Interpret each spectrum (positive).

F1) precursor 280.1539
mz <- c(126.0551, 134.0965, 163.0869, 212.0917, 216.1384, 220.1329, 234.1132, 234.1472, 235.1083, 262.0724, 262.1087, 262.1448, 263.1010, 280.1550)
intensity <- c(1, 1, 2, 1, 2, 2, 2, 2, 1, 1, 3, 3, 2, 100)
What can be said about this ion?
Best ion formula, uncertain: C15H22NO4+. Confidence 0.81. Retention time: 1.7 min.
Peaks: 280.1550 C15H22NO4+ precursor; 262.1448 C15H20NO3+; 234.1132 C13H16NO3+; 220.1329 C13H18NO2+; 216.1384 C14H18NO+; 212.0917 C10H14NO4+; 134.0965 C9H12N+; 126.0551 C6H8NO2+

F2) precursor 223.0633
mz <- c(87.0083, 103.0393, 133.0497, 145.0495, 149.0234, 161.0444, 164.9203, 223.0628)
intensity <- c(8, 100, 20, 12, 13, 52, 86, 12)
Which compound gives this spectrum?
Small ions: 133.0497 C5H9O4+, 103.0393 C4H7O3+, 87.0083 C3H3O3+. Retention time: 0.8 min.

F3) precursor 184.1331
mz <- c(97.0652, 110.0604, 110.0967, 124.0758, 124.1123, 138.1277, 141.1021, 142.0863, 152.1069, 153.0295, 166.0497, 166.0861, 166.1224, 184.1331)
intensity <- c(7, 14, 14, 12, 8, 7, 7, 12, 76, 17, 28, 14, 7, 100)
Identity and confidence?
C10H18NO2+; most likely C10H17NO2 as [M+H]+. No structure assigned. Confidence 0.85. Retention time: 1.7 min.
Peaks: 184.1331 C10H18NO2+ precursor; 166.1224 C10H16NO+; 152.1069 C9H14NO+; 142.0863 C7H12NO2+; 138.1277 C9H16N+; 124.1123 C8H14N+; 124.0758 C7H10NO+; 110.0967 C7H12N+; 110.0604 C6H8NO+; 97.0652 C6H9O+

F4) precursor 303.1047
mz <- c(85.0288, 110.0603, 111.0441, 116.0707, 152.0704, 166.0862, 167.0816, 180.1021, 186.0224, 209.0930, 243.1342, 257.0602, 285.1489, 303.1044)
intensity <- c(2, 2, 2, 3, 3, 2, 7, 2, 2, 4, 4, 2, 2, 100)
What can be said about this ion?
Small ions: 167.0816 C8H11N2O2+, 116.0707 C5H10NO2+, 111.0441 C6H7O2+, 110.0603 C6H8NO+, 85.0288 C4H5O2+. Retention time: 1.5 min.

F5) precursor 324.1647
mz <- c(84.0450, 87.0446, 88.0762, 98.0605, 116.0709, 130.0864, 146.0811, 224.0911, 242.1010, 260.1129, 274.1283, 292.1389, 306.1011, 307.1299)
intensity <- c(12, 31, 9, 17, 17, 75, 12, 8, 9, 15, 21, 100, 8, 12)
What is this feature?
C13H26NO8+; most likely C13H25NO8 as [M+H]+. No structure assigned. Class: Organooxygen compounds. Confidence 0.97. Retention time: 1.4 min.
Peaks: 260.1129 C11H18NO6+; 146.0811 C6H12NO3+; 130.0864 C6H12NO2+; 116.0709 C5H10NO2+; 98.0605 C5H8NO+; 88.0762 C4H10NO+; 87.0446 C4H7O2+; 84.0450 C4H6NO+

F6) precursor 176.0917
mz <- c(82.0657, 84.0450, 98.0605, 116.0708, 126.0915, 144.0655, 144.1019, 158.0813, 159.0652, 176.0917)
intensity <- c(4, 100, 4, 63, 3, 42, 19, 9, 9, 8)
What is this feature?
[M+H]+ of C7H13NO4; best candidate, uncertain: dimethyl 2-aminopentanedioate, COC(=O)CCC(N)C(=O)OC. Class: Carboxylic acids and derivatives. Confidence 0.70. Retention time: 1.0 min.
Peaks: 176.0917 C7H14NO4+ precursor; 159.0652 C7H11O4+; 158.0813 C7H12NO3+; 144.0655 C6H10NO3+; 116.0708 C5H10NO2+; 98.0605 C5H8NO+; 84.0450 C4H6NO+; 82.0657 C5H8N+
Candidates for C7H13NO4 [M+H]+, with the chance of each: dimethyl 2-aminopentanedioate, COC(=O)CCC(N)C(=O)OC, p=70%; none of these, p=30%

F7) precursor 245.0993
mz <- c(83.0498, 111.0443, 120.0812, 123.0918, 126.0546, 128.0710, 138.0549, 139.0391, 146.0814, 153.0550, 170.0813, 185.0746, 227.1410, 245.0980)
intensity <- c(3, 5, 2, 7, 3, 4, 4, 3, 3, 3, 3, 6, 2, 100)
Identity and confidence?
Small ions: 170.0813 C8H12NO3+, 138.0549 C7H8NO2+, 128.0710 C6H10NO2+, 123.0918 C7H11N2+, 83.0498 C5H7O+. Retention time: 1.5 min.

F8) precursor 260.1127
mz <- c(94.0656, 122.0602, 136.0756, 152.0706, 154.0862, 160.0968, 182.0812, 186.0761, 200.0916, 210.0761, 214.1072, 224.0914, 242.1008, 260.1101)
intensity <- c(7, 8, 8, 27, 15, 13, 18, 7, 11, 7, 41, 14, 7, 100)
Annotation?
Losses from the precursor: 2 H2O to 224.0914, CH2O2 to 214.1072, C2H4O2 to 200.0916. Small ions: 160.0968 C7H14NO3+, 152.0706 C8H10NO2+, 136.0756 C8H10NO+, 122.0602 C7H8NO+, 94.0656 C6H8N+. Retention time: 1.0 min.

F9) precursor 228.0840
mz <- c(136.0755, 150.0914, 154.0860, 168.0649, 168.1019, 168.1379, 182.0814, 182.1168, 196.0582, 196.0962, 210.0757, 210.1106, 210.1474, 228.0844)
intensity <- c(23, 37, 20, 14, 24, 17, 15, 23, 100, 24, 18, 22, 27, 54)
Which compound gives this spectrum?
C8H15NNaO5+; most likely C8H15NO5 as [M+Na]+. No structure assigned. Retention time: 1.4 min.

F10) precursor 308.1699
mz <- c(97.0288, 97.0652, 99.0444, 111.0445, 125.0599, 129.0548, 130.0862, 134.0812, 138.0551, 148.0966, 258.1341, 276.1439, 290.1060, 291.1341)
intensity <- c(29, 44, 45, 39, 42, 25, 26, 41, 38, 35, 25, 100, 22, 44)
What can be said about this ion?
Losses from the precursor: CH4O to 276.1439. Small ions: 138.0551 C7H8NO2+, 134.0812 C5H12NO3+, 130.0862 C6H12NO2+, 129.0548 C6H9O3+, 125.0599 C7H9O2+, 111.0445 C6H7O2+, 99.0444 C5H7O2+, 97.0652 C6H9O+, 97.0288 C5H5O2+. Retention time: 1.4 min.

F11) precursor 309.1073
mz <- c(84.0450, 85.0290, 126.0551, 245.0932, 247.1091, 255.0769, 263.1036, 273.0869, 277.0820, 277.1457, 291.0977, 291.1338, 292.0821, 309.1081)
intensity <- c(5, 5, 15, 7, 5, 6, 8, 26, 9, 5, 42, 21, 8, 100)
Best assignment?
C14H17N2O6+; most likely C14H16N2O6 as [M+H]+. No structure assigned. Confidence 0.81. Retention time: 1.4 min.
Peaks: 309.1081 C14H17N2O6+ precursor; 292.0821 C14H14NO6+; 291.0977 C14H15N2O5+; 277.0820 C13H13N2O5+; 273.0869 C14H13N2O4+; 263.1036 C13H15N2O4+; 255.0769 C14H11N2O3+; 247.1091 C13H15N2O3+; 245.0932 C13H13N2O3+; 126.0551 C6H8NO2+; 85.0290 C4H5O2+; 84.0450 C4H6NO+

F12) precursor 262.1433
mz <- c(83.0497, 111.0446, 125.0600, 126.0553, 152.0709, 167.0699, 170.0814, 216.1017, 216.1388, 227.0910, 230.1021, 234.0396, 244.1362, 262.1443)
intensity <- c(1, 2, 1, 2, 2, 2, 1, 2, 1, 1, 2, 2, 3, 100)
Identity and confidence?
Best ion formula, uncertain: C15H20NO3+. Confidence 0.85. Retention time: 1.6 min.
Peaks: 262.1443 C15H20NO3+ precursor; 216.1388 C14H18NO+; 216.1017 C13H14NO2+; 170.0814 C8H12NO3+; 167.0699 C9H11O3+; 152.0709 C8H10NO2+; 126.0553 C6H8NO2+; 125.0600 C7H9O2+; 111.0446 C6H7O2+; 83.0497 C5H7O+

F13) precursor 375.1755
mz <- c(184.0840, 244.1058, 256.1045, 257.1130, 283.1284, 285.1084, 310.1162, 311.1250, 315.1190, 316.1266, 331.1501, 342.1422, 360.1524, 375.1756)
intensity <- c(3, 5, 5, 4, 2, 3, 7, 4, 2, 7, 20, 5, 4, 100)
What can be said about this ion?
C16H27N2O8+; most likely C16H26N2O8 as [M+H]+. No structure assigned. Confidence 0.87. Retention time: 1.4 min.
Peaks: 375.1756 C16H27N2O8+ precursor; 342.1422 C15H22N2O7+•; 331.1501 C14H23N2O7+; 316.1266 C13H20N2O7+•; 315.1190 C13H19N2O7+; 311.1250 C14H19N2O6+; 310.1162 C14H18N2O6+•; 285.1084 C12H17N2O6+; 257.1130 C11H17N2O5+; 244.1058 C10H16N2O5+•; 184.0840 C8H12N2O3+•

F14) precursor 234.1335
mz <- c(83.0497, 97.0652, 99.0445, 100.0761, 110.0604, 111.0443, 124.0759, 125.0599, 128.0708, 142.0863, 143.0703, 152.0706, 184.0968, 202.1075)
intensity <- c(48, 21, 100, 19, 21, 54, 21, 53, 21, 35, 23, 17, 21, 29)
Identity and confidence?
[M+H]+ of C10H19NO5; a weak lead is N-(4-hydroxy-2,5-dimethoxy-6-methyloxan-3-yl)acetamide, COC1OC(C)C(OC)C(O)C1NC(C)=O or something close to it. Class: Organooxygen compounds. Confidence 0.51. Retention time: 1.3 min.
Peaks: 202.1075 C9H16NO4+; 184.0968 C9H14NO3+; 152.0706 C8H10NO2+; 143.0703 C7H11O3+; 142.0863 C7H12NO2+; 128.0708 C6H10NO2+; 125.0599 C7H9O2+; 124.0759 C7H10NO+; 111.0443 C6H7O2+; 110.0604 C6H8NO+; 100.0761 C5H10NO+; 99.0445 C5H7O2+; 97.0652 C6H9O+; 83.0497 C5H7O+

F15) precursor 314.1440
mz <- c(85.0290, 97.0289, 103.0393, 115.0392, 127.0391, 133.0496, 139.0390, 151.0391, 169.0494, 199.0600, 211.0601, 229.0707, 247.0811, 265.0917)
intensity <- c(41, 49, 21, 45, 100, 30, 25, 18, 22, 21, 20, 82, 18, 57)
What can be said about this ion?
[M+NH4]+ of C11H20O9; a weak lead is COC(=O)C1(OC)CC(O)C(O)C(C(O)C(O)CO)O1 or something close to it. Class: Organooxygen compounds. Confidence 0.50. Retention time: 1.1 min.
Peaks: 265.0917 C10H17O8+; 247.0811 C10H15O7+; 229.0707 C10H13O6+; 211.0601 C10H11O5+; 199.0600 C9H11O5+; 169.0494 C8H9O4+; 151.0391 C8H7O3+; 139.0390 C7H7O3+; 133.0496 C5H9O4+; 127.0391 C6H7O3+; 115.0392 C5H7O3+; 103.0393 C4H7O3+; 97.0289 C5H5O2+; 85.0290 C4H5O2+
Candidates for C11H20O9 [M+NH4]+, with the chance of each: COC(=O)C1(OC)CC(O)C(O)C(C(O)C(O)CO)O1, p=20%; none of these, p=80%

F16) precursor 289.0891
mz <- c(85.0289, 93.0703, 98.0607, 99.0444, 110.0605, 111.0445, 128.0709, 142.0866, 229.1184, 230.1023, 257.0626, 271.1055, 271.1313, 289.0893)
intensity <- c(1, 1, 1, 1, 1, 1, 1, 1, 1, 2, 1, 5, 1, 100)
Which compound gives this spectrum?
Small ions: 128.0709 C6H10NO2+, 111.0445 C6H7O2+, 99.0444 C5H7O2+, 93.0703 C7H9+, 85.0289 C4H5O2+. Retention time: 1.3 min.

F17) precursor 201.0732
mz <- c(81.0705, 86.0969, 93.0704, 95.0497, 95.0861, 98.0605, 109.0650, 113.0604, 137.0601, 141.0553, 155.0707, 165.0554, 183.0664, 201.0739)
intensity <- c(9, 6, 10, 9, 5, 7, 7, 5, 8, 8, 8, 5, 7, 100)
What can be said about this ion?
Small ions: 98.0605 C5H8NO+. Retention time: 1.7 min.

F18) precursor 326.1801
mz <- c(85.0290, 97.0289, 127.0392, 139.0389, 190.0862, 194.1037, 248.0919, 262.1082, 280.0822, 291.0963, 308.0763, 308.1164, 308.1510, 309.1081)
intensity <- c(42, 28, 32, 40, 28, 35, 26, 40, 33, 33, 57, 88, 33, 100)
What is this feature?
Small ions: 139.0389 C7H7O3+, 127.0392 C6H7O3+, 97.0289 C5H5O2+, 85.0290 C4H5O2+. Retention time: 1.6 min.

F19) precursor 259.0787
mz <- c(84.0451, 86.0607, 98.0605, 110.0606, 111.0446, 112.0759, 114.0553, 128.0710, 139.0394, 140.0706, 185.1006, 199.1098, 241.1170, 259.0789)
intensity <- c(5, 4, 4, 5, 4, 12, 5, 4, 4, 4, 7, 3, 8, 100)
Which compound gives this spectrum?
Small ions: 140.0706 C7H10NO2+, 128.0710 C6H10NO2+, 114.0553 C5H8NO2+, 112.0759 C6H10NO+, 110.0606 C6H8NO+, 98.0605 C5H8NO+. Retention time: 1.3 min.

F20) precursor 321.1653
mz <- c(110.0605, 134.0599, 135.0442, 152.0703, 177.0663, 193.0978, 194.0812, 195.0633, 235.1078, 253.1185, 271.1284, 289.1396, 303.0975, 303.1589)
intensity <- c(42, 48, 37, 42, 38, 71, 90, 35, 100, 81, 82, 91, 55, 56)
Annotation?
C13H25N2O7+; most likely C13H24N2O7 as [M+H]+. No structure assigned. Confidence 0.89. Retention time: 1.2 min.
Peaks: 289.1396 C12H21N2O6+; 253.1185 C12H17N2O4+; 235.1078 C12H15N2O3+; 194.0812 C10H12NO3+; 193.0978 C10H13N2O2+; 152.0703 C8H10NO2+; 135.0442 C8H7O2+; 134.0599 C8H8NO+; 110.0605 C6H8NO+

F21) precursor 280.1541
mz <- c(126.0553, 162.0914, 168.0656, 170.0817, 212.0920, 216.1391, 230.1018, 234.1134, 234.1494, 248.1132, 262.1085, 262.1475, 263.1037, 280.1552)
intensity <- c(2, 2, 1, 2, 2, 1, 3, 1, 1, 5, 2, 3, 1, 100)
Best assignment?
Best ion formula, uncertain: C15H22NO4+. Confidence 0.79. Retention time: 1.3 min.
Peaks: 280.1552 C15H22NO4+ precursor; 234.1494 C14H20NO2+; 234.1134 C13H16NO3+; 216.1391 C14H18NO+; 212.0920 C10H14NO4+; 170.0817 C8H12NO3+; 168.0656 C8H10NO3+; 162.0914 C10H12NO+; 126.0553 C6H8NO2+

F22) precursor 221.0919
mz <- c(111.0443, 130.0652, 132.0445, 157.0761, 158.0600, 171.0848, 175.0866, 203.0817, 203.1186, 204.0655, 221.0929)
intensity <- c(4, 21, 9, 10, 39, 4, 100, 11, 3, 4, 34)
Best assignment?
[M+H]+ of C11H12N2O3; best candidate, uncertain: Oxindolylalanine, NC(CC1C(=O)Nc2ccccc21)C(=O)O. Class: Indoles and derivatives. Confidence 0.64. Retention time: 1.7 min.
Peaks: 221.0929 C11H13N2O3+ precursor; 204.0655 C11H10NO3+; 203.0817 C11H11N2O2+; 175.0866 C10H11N2O+; 158.0600 C10H8NO+; 157.0761 C10H9N2+; 132.0445 C8H6NO+; 130.0652 C9H8N+
Candidates for C11H12N2O3 [M+H]+, with the chance of each: Oxindolylalanine, NC(CC1C(=O)Nc2ccccc21)C(=O)O, p=64%; O=C(O)C1CC2c3ccccc3NOC2N1, p=4%; 2-(3-amino-2-oxo-3,4-dihydro-1H-quinolin-4-yl)acetic acid, NC1C(=O)Nc2ccccc2C1CC(=O)O, p=4%; O=C(O)C1CC2(O)c3ccccc3NC2N1, p=3%; none of these, p=25%

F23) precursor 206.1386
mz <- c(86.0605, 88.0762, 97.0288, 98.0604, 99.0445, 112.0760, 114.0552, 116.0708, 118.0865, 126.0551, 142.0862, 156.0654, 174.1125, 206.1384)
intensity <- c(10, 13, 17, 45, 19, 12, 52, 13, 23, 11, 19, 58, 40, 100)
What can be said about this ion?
The ion is C9H20NO4+. Confidence 0.91. Retention time: 1.0 min.
Peaks: 206.1384 C9H20NO4+ precursor; 174.1125 C8H16NO3+; 142.0862 C7H12NO2+; 126.0551 C6H8NO2+; 118.0865 C5H12NO2+; 116.0708 C5H10NO2+; 112.0760 C6H10NO+; 99.0445 C5H7O2+; 98.0604 C5H8NO+; 97.0288 C5H5O2+; 88.0762 C4H10NO+; 86.0605 C4H8NO+

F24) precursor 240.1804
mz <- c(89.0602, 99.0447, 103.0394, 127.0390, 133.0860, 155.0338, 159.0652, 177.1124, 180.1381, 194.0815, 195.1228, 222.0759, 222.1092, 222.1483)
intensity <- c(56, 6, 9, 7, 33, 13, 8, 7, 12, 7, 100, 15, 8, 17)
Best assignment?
C10H26NO5+; most likely C10H22O5 as [M+NH4]+. No structure assigned. Class: Organooxygen compounds. Confidence 0.90. Retention time: 1.6 min.
Peaks: 195.1228 C8H19O5+; 177.1124 C8H17O4+; 103.0394 C4H7O3+; 99.0447 C5H7O2+; 89.0602 C4H9O2+
Candidates for C10H22O5 [M+NH4]+, with the chance of each: 3,6,9,12-Tetraoxatetradecan-1-ol, CCOCCOCCOCCOCCO, p=43%; none of these, p=57%

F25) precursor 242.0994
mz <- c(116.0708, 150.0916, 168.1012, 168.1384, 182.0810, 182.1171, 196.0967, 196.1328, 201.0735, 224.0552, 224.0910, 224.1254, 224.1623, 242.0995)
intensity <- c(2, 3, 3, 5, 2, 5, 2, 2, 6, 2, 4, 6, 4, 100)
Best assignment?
Best ion formula, uncertain: C9H17NNaO5+. A better scan would help confirm this. Retention time: 1.4 min.

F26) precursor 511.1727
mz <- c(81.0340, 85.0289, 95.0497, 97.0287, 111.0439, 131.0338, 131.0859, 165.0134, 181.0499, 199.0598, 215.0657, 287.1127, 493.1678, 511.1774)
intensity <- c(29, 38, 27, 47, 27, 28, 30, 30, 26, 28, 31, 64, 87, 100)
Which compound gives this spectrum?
Small ions: 131.0859 C10H11+, 111.0439 C6H7O2+, 97.0287 C5H5O2+, 95.0497 C6H7O+, 85.0289 C4H5O2+, 81.0340 C5H5O+. Retention time: 1.7 min.

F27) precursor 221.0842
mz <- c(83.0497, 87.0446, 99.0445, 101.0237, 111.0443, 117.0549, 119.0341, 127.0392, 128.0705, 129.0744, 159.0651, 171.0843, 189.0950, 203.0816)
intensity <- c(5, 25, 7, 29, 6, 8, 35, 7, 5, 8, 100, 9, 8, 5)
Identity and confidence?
C9H17O4S+; most likely C9H17O4S as [M]+. No structure assigned. Confidence 0.77. Retention time: 1.1 min.
Peaks: 159.0651 C7H11O4+; 129.0744 C7H13S+; 127.0392 C6H7O3+; 119.0341 C4H7O4+; 117.0549 C5H9O3+; 111.0443 C6H7O2+; 101.0237 C4H5O3+; 99.0445 C5H7O2+; 87.0446 C4H7O2+; 83.0497 C5H7O+
Candidates for C9H17O4S [M]+, with the chance of each: COC(=O)CC(=O)OCCC[S+](C)C (in silico), p=12%; none of these, p=88%

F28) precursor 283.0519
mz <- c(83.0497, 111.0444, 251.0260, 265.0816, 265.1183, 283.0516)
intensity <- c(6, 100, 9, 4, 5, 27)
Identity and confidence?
Ranked ion formulas (unconfirmed): C17H12ClO2+ 0.56. Under C17H12ClO2+: fragments: 251.0260 C16H8ClO+, 111.0444 C6H7O2+, 83.0497 C5H7O+. Retention time: 1.1 min.

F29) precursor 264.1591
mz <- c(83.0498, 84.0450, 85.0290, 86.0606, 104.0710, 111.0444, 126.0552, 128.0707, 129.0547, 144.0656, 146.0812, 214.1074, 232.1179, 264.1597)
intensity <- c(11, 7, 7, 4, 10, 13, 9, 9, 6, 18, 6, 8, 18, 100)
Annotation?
The ion is C15H22NO3+. Confidence 1.00. Retention time: 1.2 min.
Peaks: 264.1597 C15H22NO3+ precursor; 146.0812 C6H12NO3+; 144.0656 C6H10NO3+; 129.0547 C6H9O3+; 128.0707 C6H10NO2+; 126.0552 C6H8NO2+; 111.0444 C6H7O2+; 104.0710 C4H10NO2+; 86.0606 C4H8NO+; 85.0290 C4H5O2+; 84.0450 C4H6NO+; 83.0498 C5H7O+

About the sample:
Source given for the study: environmental samples
MS platform: Q Exactive
Study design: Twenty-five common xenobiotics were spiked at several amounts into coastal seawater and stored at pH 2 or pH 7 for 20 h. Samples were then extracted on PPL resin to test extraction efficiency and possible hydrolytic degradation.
Dose: 0 ng
Material: seawater extracted on PPL resin
Time: 20 h
Treatment: xenobiotic mix spike
Storage ph: 2
Setting: coastal seawater pier
Dataset: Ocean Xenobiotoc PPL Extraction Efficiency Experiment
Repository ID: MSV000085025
